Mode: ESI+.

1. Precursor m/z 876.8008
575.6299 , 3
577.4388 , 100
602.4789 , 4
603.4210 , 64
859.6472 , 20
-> Best ion formula, uncertain: C55H106NO6+. Some main peaks are unassigned, so the spectrum may be mixed. Eluted at 0.1 min.

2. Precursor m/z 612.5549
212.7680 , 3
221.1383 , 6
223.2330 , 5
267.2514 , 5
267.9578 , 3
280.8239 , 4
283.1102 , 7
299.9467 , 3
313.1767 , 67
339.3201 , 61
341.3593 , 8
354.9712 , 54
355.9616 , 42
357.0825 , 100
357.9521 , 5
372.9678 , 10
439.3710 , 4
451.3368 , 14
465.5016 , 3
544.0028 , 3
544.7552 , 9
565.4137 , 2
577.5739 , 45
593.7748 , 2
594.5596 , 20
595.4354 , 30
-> Best ion formula, uncertain: C37H74NO5+. A better scan would help confirm this. Some main peaks are unassigned, so the spectrum may be mixed. Eluted at 0.1 min.

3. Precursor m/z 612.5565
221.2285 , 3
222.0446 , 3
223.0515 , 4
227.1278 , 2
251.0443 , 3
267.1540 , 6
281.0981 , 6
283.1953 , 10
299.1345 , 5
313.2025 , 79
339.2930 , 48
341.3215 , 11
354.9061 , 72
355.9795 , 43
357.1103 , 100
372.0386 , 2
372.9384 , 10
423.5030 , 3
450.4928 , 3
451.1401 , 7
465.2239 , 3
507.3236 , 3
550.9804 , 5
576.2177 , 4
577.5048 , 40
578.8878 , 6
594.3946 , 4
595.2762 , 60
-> Best ion formula, uncertain: C37H74NO5+. Some main peaks are unassigned, so the spectrum may be mixed. Eluted at 1.5 min.

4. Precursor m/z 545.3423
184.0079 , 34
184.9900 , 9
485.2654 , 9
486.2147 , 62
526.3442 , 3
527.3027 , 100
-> Best ion formula, uncertain: C28H51NO7P+. What was isolated is the M+1 isotope of that ion. Eluted at 4.1 min.

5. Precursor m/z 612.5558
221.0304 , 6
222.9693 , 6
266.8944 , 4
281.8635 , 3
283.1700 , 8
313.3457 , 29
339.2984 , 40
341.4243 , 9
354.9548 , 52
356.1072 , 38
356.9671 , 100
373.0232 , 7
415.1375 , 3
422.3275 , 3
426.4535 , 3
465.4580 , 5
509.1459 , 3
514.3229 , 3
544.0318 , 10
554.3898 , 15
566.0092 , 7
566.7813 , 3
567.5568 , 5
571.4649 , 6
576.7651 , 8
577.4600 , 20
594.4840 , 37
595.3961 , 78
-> Best ion formula, uncertain: C37H74NO5+. A better scan would help confirm this. Some main peaks are unassigned, so the spectrum may be mixed. Eluted at 5.7 min.

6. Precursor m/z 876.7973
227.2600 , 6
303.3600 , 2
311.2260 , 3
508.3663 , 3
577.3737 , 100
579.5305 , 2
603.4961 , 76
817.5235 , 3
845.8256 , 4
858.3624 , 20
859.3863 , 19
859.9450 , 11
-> Best ion formula, uncertain: C55H106NO6+. Some main peaks are unassigned, so the spectrum may be mixed. Eluted at 6.1 min.

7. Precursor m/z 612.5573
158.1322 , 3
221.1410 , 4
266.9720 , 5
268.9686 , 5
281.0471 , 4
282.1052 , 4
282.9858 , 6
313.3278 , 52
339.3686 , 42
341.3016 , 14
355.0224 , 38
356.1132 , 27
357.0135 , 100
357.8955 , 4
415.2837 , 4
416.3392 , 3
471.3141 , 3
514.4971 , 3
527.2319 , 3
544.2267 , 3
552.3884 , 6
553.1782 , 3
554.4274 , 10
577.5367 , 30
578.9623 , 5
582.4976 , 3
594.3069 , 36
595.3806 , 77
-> Best ion formula, uncertain: C37H74NO5+. Some main peaks are unassigned, so the spectrum may be mixed. Eluted at 6.7 min.

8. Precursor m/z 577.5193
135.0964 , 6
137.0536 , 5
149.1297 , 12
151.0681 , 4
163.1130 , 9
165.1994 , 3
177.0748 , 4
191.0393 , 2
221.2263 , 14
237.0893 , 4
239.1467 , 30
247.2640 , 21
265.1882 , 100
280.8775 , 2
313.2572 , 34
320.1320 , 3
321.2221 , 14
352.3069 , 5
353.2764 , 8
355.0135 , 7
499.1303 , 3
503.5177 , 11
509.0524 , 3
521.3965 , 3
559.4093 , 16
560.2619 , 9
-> Best ion formula, uncertain: C37H69O4+. Some main peaks are unassigned, so the spectrum may be mixed. Eluted at 7.7 min.

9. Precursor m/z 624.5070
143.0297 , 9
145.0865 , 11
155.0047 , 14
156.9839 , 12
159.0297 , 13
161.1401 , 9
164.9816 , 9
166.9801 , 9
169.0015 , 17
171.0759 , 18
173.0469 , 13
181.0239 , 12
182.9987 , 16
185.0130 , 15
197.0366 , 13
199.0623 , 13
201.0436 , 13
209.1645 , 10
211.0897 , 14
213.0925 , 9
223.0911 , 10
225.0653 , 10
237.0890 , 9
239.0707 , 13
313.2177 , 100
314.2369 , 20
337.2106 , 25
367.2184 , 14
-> Best ion formula, uncertain: C41H67O4+. What was isolated is the M+1 isotope of that ion. Eluted at 9.5 min.

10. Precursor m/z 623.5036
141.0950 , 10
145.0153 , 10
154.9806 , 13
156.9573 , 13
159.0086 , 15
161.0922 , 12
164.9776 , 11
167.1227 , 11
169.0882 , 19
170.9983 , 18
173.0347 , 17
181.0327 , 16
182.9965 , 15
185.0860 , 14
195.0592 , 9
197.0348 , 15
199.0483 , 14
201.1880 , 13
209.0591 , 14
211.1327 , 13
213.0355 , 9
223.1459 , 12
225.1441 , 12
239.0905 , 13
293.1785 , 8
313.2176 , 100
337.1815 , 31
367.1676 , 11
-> Best ion formula, uncertain: C41H67O4+. A better scan would help confirm this. Some main peaks are unassigned, so the spectrum may be mixed. Eluted at 9.8 min.

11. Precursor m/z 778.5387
183.9772 , 51
468.0219 , 2
595.5480 , 7 (C41H71O2+)
598.4747 , 3
623.5468 , 100
719.4190 , 45
721.1286 , 5
735.3861 , 3
-> Best ion formula, uncertain: C44H77NO8P+. A better scan would help confirm this. (p = 0.73). Eluted at 10.1 min.

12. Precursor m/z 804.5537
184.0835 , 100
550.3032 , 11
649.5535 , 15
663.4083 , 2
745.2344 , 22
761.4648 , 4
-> Best ion formula, uncertain: C46H79NO8P+. A better scan would help confirm this. Some main peaks are unassigned, so the spectrum may be mixed. Eluted at 10.2 min.

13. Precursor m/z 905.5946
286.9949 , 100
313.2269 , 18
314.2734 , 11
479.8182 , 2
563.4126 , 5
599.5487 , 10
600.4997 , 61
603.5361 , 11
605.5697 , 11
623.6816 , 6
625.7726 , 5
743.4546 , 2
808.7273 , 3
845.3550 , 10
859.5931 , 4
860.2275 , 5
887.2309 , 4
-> Best ion formula, uncertain: C47H87NO13P+. What was isolated is the M+1 isotope of that ion. (p = 0.57). Eluted at 10.8 min.

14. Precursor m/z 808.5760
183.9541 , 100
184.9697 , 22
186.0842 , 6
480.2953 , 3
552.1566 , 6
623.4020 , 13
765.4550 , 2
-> Best ion formula, uncertain: C46H81NO8P+. What was isolated is the M+2 isotope of that ion. (p = 0.55). Eluted at 11.0 min.

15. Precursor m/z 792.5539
184.0073 , 15
264.2167 , 6 (C13H30NO4+)
470.4574 , 2
526.1509 , 6
623.5429 , 64
650.6489 , 4
651.5339 , 100 (C43H71O4+)
749.3268 , 3
757.0762 , 3
-> Best ion formula, uncertain: C45H79NO8P+. (p = 0.83). Eluted at 11.3 min.

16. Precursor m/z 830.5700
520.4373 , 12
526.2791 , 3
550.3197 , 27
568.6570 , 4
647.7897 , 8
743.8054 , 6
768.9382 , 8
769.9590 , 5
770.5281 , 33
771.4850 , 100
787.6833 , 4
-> Best ion formula, uncertain: C48H81NO8P+. A better scan would help confirm this. Eluted at 11.7 min.

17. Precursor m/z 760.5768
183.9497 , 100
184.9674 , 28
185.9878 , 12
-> Best ion formula, uncertain: C42H81NO8P+. What was isolated is the M+2 isotope of that ion. Eluted at 12.3 min.

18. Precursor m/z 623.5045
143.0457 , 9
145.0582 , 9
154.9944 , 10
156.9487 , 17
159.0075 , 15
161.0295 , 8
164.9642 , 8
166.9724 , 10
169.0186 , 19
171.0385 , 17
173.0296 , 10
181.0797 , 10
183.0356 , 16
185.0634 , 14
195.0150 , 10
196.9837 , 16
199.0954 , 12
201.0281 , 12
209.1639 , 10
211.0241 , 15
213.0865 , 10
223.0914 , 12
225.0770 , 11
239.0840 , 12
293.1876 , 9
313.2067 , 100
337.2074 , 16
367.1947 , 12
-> Best ion formula, uncertain: C41H67O4+. A better scan would help confirm this. Some main peaks are unassigned, so the spectrum may be mixed. Eluted at 12.3 min.

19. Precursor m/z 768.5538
183.9683 , 16
341.4188 , 3
599.5077 , 11 (C39H67O4+)
626.1865 , 2
627.4422 , 100 (C35H64O7P+)
-> Best ion formula, uncertain: C43H79NO8P+. This ion alone may not settle the call. (p = 0.52). Eluted at 12.7 min.

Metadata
Organism: Mus musculus
Instrument: LTQ-FT Thermo Scientific
Sample: genotype: wild type; method: phospholipid positive mode LC-MS, FT-ICR; material: hepatocyte lipid droplets; treatment: fasted, normal chow diet
Project: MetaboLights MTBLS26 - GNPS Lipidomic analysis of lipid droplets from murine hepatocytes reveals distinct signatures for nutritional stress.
Tags: murine
